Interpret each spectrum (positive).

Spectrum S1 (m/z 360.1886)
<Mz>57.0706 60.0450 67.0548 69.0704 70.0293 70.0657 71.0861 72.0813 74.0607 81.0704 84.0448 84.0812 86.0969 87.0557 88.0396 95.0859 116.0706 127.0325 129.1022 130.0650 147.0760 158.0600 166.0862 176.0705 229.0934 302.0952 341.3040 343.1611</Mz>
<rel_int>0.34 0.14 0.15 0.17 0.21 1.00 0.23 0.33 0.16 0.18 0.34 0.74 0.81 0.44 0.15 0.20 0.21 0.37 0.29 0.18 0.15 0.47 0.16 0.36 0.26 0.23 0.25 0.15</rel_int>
<ann>"C4H9+" "C2H6NO+" "C5H7+" "C5H9+" "C3H4NO+" "C4H8N+" "C5H11+" "C4H10N+" "C3H8NO+" "C6H9+" "C4H6NO+" "C5H10N+" "C5H12N+" "C3H7N2O+" "C3H6NO2+" "C7H11+" "C5H10NO2+" "" "C6H13N2O+" "C9H8N+" "C5H11N2O3+" "C10H8NO+" "C9H12NO2+" "C10H10NO2+" "C8H13N4O4+" "" "" "C14H23N4O6+ loss of NH3"</ann>
Annotation: Ion formula probably C14H26N5O6+. (p = 0.67). tR 0.8 min.
Possible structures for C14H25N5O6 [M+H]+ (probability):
- Asn-Asn-Ile, CCC(C)C(NC(=O)C(CC(N)=O)NC(=O)C(N)CC(N)=O)C(=O)O: 15%
- not listed: 85%

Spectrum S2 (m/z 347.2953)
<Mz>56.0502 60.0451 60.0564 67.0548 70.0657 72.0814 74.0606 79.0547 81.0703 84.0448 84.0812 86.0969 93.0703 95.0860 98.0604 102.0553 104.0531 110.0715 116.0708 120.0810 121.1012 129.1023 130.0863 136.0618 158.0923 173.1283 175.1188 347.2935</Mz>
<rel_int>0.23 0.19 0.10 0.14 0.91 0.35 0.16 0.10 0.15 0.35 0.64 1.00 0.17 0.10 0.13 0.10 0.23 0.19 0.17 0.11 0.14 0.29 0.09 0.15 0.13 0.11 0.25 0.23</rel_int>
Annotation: Low-mass fragments fit 121.1012 C9H13+, 120.0810 C8H10N+, 116.0708 C5H10NO2+, 110.0715 C5H8N3+, 102.0553 C4H8NO2+, 98.0604 C5H8NO+, 95.0860 C7H11+, 93.0703 C7H9+, 86.0969 C5H12N+, 84.0812 C5H10N+, 84.0448 C4H6NO+, 81.0703 C6H9+, 79.0547 C6H7+, 74.0606 C3H8NO+, 72.0814 C4H10N+, 70.0657 C4H8N+, 67.0548 C5H7+, 60.0451 C2H6NO+, 56.0502 C3H6N+. No confident formula. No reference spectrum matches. tR 0.8 min.

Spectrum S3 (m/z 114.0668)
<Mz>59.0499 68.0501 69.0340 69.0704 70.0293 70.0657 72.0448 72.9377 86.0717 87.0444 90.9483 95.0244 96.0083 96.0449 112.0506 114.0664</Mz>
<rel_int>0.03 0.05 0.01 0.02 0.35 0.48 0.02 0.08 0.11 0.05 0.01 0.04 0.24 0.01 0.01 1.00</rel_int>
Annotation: Ion formula probably C4H8N3O+. tR 0.8 min.

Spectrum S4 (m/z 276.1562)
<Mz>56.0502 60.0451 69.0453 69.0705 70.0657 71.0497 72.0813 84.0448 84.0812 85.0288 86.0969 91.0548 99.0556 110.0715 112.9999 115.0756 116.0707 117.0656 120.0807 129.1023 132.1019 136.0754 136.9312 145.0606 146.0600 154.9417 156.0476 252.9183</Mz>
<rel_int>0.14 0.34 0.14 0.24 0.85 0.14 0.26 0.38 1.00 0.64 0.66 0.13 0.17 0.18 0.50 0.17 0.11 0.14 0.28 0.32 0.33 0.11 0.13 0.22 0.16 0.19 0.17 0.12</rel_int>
<ann>"C3H6N+" "C2H6NO+" "C3H5N2+" "C5H9+" "C4H8N+" "C4H7O+" "C4H10N+" "C4H6NO+" "C5H10N+" "C4H5O2+" "C5H12N+" "C7H7+" "C4H7N2O+" "C5H8N3+" "" "C6H11O2+" "C5H10NO2+" "C4H9N2O2+" "C8H10N+" "C6H13N2O+" "C6H14NO2+" "C8H10NO+" "" "C5H9N2O3+" "C9H8NO+" "" "" ""</ann>
Annotation: Likely formula C11H21N3O5 ([M+H]+, ion C11H22N3O5+). This scan alone may not settle the call. (p = 0.90). tR 0.8 min.
Possible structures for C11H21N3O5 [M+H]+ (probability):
- Ser-Gly-Ile, CCC(C)C(NC(=O)CNC(=O)C(N)CO)C(=O)O: 13%
- not listed: 87%

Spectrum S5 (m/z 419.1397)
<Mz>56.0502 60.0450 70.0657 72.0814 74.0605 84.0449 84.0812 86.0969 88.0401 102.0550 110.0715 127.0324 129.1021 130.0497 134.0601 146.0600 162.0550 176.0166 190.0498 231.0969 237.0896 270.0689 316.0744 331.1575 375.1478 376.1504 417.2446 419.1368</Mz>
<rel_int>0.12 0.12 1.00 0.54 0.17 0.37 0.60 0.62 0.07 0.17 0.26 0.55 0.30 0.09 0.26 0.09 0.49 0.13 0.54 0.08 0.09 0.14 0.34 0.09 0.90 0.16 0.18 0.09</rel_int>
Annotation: Low-mass fragments fit 130.0497 C5H8NO3+, 110.0715 C5H8N3+, 102.0550 C4H8NO2+, 88.0401 C3H6NO2+, 86.0969 C5H12N+, 84.0812 C5H10N+, 84.0449 C4H6NO+, 74.0605 C3H8NO+, 72.0814 C4H10N+, 70.0657 C4H8N+, 60.0450 C2H6NO+, 56.0502 C3H6N+. No confident formula. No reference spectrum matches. tR 0.8 min.

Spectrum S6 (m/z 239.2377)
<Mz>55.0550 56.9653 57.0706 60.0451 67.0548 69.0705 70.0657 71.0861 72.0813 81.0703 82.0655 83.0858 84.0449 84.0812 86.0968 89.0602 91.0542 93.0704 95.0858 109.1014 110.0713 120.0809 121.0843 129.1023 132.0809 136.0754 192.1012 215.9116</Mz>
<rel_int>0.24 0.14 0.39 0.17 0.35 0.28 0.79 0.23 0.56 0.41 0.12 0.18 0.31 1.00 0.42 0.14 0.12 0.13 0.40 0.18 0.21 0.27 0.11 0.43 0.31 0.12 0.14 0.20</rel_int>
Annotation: Low-mass fragments fit 109.1014 C8H13+, 95.0858 C7H11+, 83.0858 C6H11+, 81.0703 C6H9+, 71.0861 C5H11+, 69.0705 C5H9+, 67.0548 C5H7+, 57.0706 C4H9+, 55.0550 C4H7+. No confident formula. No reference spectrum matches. tR 0.9 min.

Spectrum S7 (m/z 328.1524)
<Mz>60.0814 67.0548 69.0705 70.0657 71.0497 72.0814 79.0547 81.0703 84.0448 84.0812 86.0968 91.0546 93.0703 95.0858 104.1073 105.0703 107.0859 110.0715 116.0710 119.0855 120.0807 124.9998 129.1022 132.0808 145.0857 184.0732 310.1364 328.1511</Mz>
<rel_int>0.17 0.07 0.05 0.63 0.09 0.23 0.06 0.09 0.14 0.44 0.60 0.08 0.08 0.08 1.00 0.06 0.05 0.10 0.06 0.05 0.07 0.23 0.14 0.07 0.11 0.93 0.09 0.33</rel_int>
<ann>"C3H10N+" "C5H7+" "C5H9+" "C4H8N+" "C4H7O+" "C4H10N+" "C6H7+" "C6H9+" "C4H6NO+" "C5H10N+" "C5H12N+" "C7H7+" "C7H9+" "C7H11+" "C5H14NO+" "C8H9+" "C8H11+" "" "C5H10NO2+" "C9H11+" "C8H10N+" "C2H6O4P+" "" "C9H10N+" "C7H13O3+" "C5H15NO4P+" "" "C12H27NO7P+ (precursor)"</ann>
Annotation: Tentatively the lipid LPC 4:0 (C12H26NO7P, [M+H]+). This scan alone may not settle the call. (p = 0.56). tR 0.9 min.

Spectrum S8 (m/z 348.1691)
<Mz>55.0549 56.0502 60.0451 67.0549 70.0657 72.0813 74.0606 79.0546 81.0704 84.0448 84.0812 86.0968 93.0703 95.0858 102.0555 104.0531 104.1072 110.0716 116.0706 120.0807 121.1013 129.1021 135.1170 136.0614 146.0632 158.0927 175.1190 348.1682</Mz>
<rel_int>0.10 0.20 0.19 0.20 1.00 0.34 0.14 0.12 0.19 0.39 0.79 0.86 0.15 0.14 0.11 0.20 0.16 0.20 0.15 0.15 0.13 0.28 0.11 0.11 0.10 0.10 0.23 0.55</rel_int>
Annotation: Low-mass fragments fit 158.0927 C6H12N3O2+, 135.1170 C10H15+, 121.1013 C9H13+, 120.0807 C8H10N+, 116.0706 C5H10NO2+, 110.0716 C5H8N3+, 104.1072 C5H14NO+, 102.0555 C4H8NO2+, 95.0858 C7H11+, 93.0703 C7H9+, 86.0968 C5H12N+, 84.0812 C5H10N+, 84.0448 C4H6NO+, 81.0704 C6H9+, 79.0546 C6H7+, 74.0606 C3H8NO+, 72.0813 C4H10N+, 70.0657 C4H8N+, 67.0549 C5H7+, 60.0451 C2H6NO+, 56.0502 C3H6N+, 55.0549 C4H7+. No confident formula. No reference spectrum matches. tR 0.9 min.

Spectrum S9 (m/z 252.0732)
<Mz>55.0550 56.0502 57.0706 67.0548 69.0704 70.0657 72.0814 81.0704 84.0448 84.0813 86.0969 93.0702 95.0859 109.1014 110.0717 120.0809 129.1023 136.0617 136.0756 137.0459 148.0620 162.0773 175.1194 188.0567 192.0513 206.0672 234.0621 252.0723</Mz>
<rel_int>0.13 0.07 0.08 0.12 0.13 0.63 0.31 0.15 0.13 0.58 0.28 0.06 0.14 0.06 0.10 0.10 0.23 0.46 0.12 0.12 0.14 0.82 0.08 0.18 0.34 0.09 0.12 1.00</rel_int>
<ann>"C4H7+" "C3H6N+" "" "C5H7+" "" "" "" "C6H9+" "C4H6NO+" "" "" "" "" "" "C5H8N3+" "" "" "" "" "C5H5N4O+" "C6H6N5+" "C7H8N5+ loss of C2H2O4" "" "C8H6N5O+ loss of CH2O2 + H2O" "C7H6N5O2+ loss of C2H4O2" "C8H8N5O2+ loss of CH2O2" "C9H8N5O3+ loss of H2O" "C9H10N5O4+ (precursor)"</ann>
Annotation: Tentatively 2-(9H-purin-6-ylamino)butanedioic acid, O=C(O)CC(Nc1ncnc2[nH]cnc12)C(=O)O (C9H9N5O4, [M+H]+). Likely class: Carboxylic acids and derivatives. (p = 0.57). tR 0.9 min.
Possible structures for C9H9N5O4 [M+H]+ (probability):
- 2-(9H-purin-6-ylamino)butanedioic acid, O=C(O)CC(Nc1ncnc2[nH]cnc12)C(=O)O: 57%
- O=C(O)CC(N=c1ncnc2[nH][nH]cc1-2)C(=O)O (in silico): 3%
- not listed: 40%

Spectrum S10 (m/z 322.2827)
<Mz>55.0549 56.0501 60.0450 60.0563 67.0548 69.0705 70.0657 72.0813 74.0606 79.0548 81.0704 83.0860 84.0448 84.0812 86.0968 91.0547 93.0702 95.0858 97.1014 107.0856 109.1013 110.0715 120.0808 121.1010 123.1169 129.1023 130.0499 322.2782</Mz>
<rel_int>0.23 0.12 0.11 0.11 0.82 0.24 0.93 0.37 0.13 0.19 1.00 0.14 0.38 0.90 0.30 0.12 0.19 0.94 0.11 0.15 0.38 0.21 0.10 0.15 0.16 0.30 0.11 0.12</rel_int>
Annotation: Low-mass fragments fit 121.1010 C9H13+, 120.0808 C8H10N+, 110.0715 C5H8N3+, 109.1013 C8H13+, 107.0856 C8H11+, 97.1014 C7H13+, 95.0858 C7H11+, 93.0702 C7H9+, 91.0547 C7H7+, 86.0968 C5H12N+, 84.0812 C5H10N+, 84.0448 C4H6NO+, 83.0860 C6H11+, 81.0704 C6H9+, 79.0548 C6H7+, 74.0606 C3H8NO+, 72.0813 C4H10N+, 70.0657 C4H8N+, 69.0705 C5H9+, 67.0548 C5H7+, 60.0450 C2H6NO+, 56.0501 C3H6N+, 55.0549 C4H7+. No confident formula. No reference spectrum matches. tR 0.9 min.

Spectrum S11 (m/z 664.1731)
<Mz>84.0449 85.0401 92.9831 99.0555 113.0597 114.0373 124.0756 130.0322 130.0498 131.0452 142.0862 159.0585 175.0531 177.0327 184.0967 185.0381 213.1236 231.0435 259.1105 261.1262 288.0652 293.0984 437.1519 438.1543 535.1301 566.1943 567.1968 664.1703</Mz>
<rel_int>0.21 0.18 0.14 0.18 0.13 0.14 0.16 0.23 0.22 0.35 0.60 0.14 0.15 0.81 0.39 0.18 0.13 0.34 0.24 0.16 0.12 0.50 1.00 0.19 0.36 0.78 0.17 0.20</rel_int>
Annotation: Neutral losses: C5H7NO3 to 535.1301. Low-mass fragments fit 130.0498 C5H8NO3+, 99.0555 C4H7N2O+, 85.0401 C3H5N2O+, 84.0449 C4H6NO+. No confident formula. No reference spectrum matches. tR 0.9 min.

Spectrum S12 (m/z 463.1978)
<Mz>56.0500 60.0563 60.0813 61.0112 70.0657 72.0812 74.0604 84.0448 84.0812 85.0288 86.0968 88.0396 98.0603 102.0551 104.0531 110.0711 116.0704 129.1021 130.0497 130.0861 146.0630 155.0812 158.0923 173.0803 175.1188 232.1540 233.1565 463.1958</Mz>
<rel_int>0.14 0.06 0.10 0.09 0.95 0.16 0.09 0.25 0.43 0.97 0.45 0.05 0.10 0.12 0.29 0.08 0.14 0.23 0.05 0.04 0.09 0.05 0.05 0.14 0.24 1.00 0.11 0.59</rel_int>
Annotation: Low-mass fragments fit 116.0704 C5H10NO2+, 110.0711 C5H8N3+, 102.0551 C4H8NO2+, 98.0603 C5H8NO+, 88.0396 C3H6NO2+, 86.0968 C5H12N+, 85.0288 C4H5O2+, 84.0812 C5H10N+, 84.0448 C4H6NO+, 74.0604 C3H8NO+, 72.0812 C4H10N+, 70.0657 C4H8N+, 60.0813 C3H10N+, 56.0500 C3H6N+. No confident formula. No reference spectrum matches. tR 1.0 min.

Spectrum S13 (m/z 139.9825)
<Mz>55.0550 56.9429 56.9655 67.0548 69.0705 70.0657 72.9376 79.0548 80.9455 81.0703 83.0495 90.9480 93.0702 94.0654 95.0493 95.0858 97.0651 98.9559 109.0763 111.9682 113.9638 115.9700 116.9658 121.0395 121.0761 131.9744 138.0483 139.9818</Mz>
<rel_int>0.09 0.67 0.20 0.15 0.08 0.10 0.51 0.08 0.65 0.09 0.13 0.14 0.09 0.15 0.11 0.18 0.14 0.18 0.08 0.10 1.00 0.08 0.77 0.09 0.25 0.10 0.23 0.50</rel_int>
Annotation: Likely inorganic or metal-containing ion. (p = 0.80). tR 1.0 min.

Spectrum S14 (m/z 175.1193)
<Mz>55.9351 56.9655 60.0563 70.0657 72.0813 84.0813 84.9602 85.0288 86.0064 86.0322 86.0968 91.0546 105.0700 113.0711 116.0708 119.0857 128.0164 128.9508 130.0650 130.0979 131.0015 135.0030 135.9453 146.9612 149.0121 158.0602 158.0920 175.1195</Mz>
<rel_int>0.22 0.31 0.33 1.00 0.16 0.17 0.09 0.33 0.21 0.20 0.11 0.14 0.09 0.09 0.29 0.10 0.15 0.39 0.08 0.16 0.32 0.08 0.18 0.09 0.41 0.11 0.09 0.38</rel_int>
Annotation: The ion is C6H15N4O2+. Possibly formed in the source. tR 1.0 min.

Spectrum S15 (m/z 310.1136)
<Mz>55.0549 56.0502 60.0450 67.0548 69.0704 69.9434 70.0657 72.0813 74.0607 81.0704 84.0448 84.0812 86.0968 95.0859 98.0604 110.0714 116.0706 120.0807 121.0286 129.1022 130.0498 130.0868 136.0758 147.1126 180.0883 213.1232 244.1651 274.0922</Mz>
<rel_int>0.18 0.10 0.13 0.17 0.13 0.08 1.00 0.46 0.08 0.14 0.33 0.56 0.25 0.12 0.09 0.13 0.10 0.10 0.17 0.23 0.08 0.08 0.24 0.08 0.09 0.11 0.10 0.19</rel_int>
<ann>"C4H7+" "C3H6N+" "C2H6NO+" "C5H7+" "C5H9+" "" "C4H8N+" "C4H10N+" "C3H8NO+" "C6H9+" "C4H6NO+" "C5H10N+" "C5H12N+" "C7H11+" "C5H8NO+" "" "C5H10NO2+" "C8H10N+" "C7H5O2+" "" "C5H8NO3+" "C6H12NO2+" "C8H10NO+" "" "" "" "" "C11H16NO7+ loss of 2 H2O"</ann>
Annotation: Tentatively N-acetylneuraminate, CC(=O)NC1C(O)CC(O)(C(=O)O)OC1C(O)C(O)CO (C11H19NO9, [M+H]+). (p = 0.66). tR 1.0 min.
Possible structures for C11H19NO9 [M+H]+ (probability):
- N-acetylneuraminate, CC(=O)NC1C(O)CC(O)(C(=O)O)OC1C(O)C(O)CO: 66%
- Aceneuramic acid, CC(=O)NC(C(O)CC(=O)C(=O)O)C(O)C(O)C(O)CO: 9%
- not listed: 25%

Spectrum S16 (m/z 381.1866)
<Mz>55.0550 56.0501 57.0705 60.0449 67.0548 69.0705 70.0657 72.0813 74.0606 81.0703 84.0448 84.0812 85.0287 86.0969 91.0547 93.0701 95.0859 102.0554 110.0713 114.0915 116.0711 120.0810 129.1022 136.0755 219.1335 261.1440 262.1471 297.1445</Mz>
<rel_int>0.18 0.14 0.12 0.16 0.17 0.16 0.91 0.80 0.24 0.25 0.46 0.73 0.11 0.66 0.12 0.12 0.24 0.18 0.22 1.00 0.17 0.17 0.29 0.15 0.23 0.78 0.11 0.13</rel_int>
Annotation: Neutral losses: C6H10O5 to 219.1335. Candidate ion formulas, none certain: C15H29N2O9+, score 0.58. If C15H29N2O9+: peaks explained: 297.1445 C14H21N2O5+, 261.1440 C11H21N2O5+, 219.1335 C9H19N2O4+, 136.0755 C8H10NO+, 129.1022 C6H13N2O+, 120.0810 C8H10N+, 116.0711 C5H10NO2+, 114.0915 C6H12NO+, 102.0554 C4H8NO2+, 95.0859 C7H11+, 93.0701 C7H9+, 91.0547 C7H7+, 86.0969 C5H12N+, 85.0287 C4H5O2+, 84.0812 C5H10N+, 84.0448 C4H6NO+, 81.0703 C6H9+, 74.0606 C3H8NO+, 72.0813 C4H10N+, 70.0657 C4H8N+, 69.0705 C5H9+, 67.0548 C5H7+, 60.0449 C2H6NO+, 57.0705 C4H9+, 56.0501 C3H6N+, 55.0550 C4H7+. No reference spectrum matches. tR 1.0 min.

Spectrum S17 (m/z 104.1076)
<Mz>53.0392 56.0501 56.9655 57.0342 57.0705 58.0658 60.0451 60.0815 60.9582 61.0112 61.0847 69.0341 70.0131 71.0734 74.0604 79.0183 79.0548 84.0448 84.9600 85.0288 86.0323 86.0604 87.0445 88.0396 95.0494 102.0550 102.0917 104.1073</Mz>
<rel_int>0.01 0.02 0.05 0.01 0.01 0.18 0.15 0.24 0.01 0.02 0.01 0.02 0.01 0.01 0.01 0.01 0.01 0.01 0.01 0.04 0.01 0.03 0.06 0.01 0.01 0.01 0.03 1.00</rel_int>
<ann>"" "C3H6N+ loss of C2H8O" "" "C3H5O+ loss of C2H9N" "" "C3H8N+ loss of C2H6O" "C2H6NO+ loss of C3H8" "C3H10N+ loss of C2H4O" "" "" "" "" "" "" "" "" "" "" "" "" "" "" "" "" "" "" "" "C5H14NO+ (precursor)"</ann>
Annotation: Ion formula probably C5H14NO+. (p = 0.83). tR 1.0 min.

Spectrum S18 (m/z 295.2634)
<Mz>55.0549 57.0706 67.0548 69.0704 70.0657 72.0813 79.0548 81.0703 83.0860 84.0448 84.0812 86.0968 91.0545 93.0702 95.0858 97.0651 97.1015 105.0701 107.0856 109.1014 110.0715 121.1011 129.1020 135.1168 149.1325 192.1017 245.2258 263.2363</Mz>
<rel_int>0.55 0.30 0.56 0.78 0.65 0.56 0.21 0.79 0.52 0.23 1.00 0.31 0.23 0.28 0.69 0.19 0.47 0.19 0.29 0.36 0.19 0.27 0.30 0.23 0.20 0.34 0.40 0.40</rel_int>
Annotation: Low-mass fragments fit 149.1325 C11H17+, 135.1168 C10H15+, 121.1011 C9H13+, 109.1014 C8H13+, 107.0856 C8H11+, 97.1015 C7H13+, 97.0651 C6H9O+, 95.0858 C7H11+, 93.0702 C7H9+, 91.0545 C7H7+, 86.0968 C5H12N+, 84.0812 C5H10N+, 84.0448 C4H6NO+, 83.0860 C6H11+, 81.0703 C6H9+, 79.0548 C6H7+, 72.0813 C4H10N+, 70.0657 C4H8N+, 69.0704 C5H9+, 67.0548 C5H7+, 57.0706 C4H9+, 55.0549 C4H7+. No confident formula. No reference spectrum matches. tR 1.0 min.

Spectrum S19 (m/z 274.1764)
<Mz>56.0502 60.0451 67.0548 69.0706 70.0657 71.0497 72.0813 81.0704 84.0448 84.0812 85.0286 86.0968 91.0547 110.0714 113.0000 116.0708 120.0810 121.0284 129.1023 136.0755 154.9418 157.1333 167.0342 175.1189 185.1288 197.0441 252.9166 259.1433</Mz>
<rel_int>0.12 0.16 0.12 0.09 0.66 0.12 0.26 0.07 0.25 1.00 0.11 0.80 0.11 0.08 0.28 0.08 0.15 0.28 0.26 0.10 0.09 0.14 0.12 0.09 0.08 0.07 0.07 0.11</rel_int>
<ann>"C3H6N+" "C2H6NO+" "C5H7+" "C5H9+" "C4H8N+" "C4H7O+" "C4H10N+" "C6H9+" "C4H6NO+" "C5H10N+" "C4H5O2+" "C5H12N+" "C7H7+" "C5H8N3+" "" "C5H10NO2+" "C8H10N+" "C7H5O2+" "C6H13N2O+" "C8H10NO+" "" "C8H17N2O+" "" "" "C9H17N2O2+ loss of C3H7NO2" "" "" ""</ann>
Annotation: Ion formula probably C12H24N3O4+. (p = 0.54). tR 1.0 min.

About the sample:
MS platform: Q Exactive Plus
Preparation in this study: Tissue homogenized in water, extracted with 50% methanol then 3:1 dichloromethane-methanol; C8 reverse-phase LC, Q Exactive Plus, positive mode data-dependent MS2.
Run details: method: C8 reverse phase, positive mode ddMS2, Q Exactive Plus; run type: pooled QC
Data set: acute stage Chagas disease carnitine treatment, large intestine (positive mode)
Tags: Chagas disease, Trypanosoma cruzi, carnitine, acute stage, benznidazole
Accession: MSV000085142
